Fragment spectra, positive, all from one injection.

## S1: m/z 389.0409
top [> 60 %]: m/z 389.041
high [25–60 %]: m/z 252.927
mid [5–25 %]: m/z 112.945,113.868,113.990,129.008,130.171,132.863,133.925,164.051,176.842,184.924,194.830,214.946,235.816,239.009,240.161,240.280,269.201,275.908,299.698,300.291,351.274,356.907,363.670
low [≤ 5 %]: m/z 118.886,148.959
Reads as inorganic or metal-containing ion. Estimated probability 0.65.

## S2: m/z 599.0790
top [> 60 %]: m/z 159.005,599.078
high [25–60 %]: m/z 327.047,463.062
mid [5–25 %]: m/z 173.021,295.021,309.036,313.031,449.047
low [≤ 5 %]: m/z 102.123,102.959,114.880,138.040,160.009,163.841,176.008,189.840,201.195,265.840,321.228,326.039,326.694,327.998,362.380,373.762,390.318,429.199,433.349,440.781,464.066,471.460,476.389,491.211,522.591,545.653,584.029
Best ion formula, uncertain: C29H20NaO13+. Estimated probability 0.55.
Peak assignments: 159.005 C7H4NaO3+; 173.021 C8H6NaO3+; 295.021 C14H8NaO6+; 309.036 C15H10NaO6+; 313.031 C14H10NaO7+; 327.047 C15H12NaO7+; 449.047 C21H14NaO10+; 463.062 C22H16NaO10+; 599.078 C29H20NaO13+ precursor

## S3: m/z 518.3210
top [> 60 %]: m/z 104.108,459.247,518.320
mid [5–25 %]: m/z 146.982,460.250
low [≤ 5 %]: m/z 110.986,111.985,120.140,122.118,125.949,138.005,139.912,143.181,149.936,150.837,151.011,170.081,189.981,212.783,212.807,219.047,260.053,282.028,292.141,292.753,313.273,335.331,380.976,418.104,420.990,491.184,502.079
A weak lead: LPC 16:0, C24H50NO7P, [M+Na]+. Estimated probability 0.70.
Peak assignments: 104.108 C5H14NO+; 146.982 C2H5NaO4P+; 313.273 C19H37O3+; 459.247 C21H41NaO7P+ (C3H9N lost); 518.320 C24H50NNaO7P+ precursor

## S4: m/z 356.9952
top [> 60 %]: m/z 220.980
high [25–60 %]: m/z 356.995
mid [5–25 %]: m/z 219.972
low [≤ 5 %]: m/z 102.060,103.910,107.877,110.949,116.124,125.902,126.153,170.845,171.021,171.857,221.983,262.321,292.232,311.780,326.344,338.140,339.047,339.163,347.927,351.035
Reads as inorganic or metal-containing ion. Estimated probability 0.80.

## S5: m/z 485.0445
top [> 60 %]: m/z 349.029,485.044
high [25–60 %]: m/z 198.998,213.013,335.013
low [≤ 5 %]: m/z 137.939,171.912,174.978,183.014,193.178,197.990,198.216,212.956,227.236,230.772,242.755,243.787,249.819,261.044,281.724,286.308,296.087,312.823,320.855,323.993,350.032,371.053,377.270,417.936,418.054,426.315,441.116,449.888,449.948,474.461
Tentative formulas, best first: C16H22ClN2O9S2+ (65% of fragment height).

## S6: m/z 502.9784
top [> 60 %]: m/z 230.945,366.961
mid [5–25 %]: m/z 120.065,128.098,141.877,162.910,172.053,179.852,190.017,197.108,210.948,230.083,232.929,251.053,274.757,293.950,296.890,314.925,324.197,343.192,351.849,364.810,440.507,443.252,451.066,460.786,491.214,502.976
Reads as inorganic or metal-containing ion. Estimated probability 0.80.

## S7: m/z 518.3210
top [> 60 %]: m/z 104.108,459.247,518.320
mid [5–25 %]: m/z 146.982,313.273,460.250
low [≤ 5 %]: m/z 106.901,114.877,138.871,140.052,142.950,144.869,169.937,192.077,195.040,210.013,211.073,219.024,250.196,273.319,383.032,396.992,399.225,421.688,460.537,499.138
Likely the lipid LPC 16:0 (C24H50NO7P, [M+Na]+). Estimated probability 0.70.
Peak assignments: 104.108 C5H14NO+; 146.982 C2H5NaO4P+; 313.273 C19H37O3+; 459.247 C21H41NaO7P+ (C3H9N lost); 518.320 C24H50NNaO7P+ precursor

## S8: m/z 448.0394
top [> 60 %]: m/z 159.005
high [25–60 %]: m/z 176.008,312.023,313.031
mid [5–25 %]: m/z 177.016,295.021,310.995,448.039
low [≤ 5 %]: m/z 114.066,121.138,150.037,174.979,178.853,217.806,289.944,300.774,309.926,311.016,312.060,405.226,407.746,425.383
Unassigned.

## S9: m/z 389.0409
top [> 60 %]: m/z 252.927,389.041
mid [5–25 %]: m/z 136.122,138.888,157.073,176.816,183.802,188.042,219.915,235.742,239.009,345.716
Reads as inorganic or metal-containing ion. Estimated probability 0.65.

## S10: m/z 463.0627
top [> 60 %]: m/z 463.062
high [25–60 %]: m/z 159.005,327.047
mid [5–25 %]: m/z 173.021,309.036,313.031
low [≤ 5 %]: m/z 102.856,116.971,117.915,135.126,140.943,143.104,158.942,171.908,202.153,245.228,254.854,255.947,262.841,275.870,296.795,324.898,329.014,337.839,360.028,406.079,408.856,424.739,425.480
Tentative formulas, best first: C22H16NaO10+ (48% of fragment height).

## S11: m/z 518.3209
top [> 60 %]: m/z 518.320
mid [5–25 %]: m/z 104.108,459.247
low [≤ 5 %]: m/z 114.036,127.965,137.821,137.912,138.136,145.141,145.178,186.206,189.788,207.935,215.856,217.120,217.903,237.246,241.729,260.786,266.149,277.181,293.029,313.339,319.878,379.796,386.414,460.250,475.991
Likely the lipid LPC 16:0 (C24H50NO7P, [M+Na]+).

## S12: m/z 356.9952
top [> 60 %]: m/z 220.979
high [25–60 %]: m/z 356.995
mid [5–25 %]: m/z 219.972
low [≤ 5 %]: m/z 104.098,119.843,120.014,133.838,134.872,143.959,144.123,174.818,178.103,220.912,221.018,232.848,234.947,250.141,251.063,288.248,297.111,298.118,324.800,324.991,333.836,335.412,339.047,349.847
Reads as inorganic or metal-containing ion. Estimated probability 0.80.

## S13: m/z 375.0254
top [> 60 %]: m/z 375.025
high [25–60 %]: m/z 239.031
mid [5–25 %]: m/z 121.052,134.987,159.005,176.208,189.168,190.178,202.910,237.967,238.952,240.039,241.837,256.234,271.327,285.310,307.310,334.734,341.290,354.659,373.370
Tentative formulas, best first: C9H16N2O10PS+ (40% of fragment height).

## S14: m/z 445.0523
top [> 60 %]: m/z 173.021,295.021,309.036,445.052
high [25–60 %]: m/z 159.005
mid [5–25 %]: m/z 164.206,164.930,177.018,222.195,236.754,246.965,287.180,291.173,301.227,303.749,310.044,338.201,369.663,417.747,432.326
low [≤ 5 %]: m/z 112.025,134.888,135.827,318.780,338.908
Tentative formulas, best first: C22H14NaO9+ (50% of fragment height).

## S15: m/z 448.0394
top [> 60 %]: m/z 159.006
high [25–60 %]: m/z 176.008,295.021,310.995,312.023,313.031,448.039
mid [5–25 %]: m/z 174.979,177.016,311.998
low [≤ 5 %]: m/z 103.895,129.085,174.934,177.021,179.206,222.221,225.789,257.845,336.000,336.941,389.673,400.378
No confident match or formula.

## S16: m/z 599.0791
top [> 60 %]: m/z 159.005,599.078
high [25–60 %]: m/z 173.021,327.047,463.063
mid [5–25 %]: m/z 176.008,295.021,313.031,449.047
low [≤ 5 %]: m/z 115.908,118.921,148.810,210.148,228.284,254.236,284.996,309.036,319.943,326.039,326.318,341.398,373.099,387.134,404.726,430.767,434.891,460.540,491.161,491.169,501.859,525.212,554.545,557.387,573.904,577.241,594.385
Best ion formula, uncertain: C29H20NaO13+. Estimated probability 0.55.
Peak assignments: 159.005 C7H4NaO3+; 173.021 C8H6NaO3+; 295.021 C14H8NaO6+; 309.036 C15H10NaO6+; 313.031 C14H10NaO7+; 327.047 C15H12NaO7+; 449.047 C21H14NaO10+; 463.063 C22H16NaO10+; 599.078 C29H20NaO13+ precursor

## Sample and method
Species: Bathymodiolus puteoserpentis
Method: AP-MALDI imaging, DHB matrix, positive mode
Project: MetaboLights MTBLS805 - GNPS Spatial metabolomics of in situ, host-microbe interactions (On-tissue MALDI imaging MS/MS assay)
Keywords: GNPS Metabolomics MetaboLights
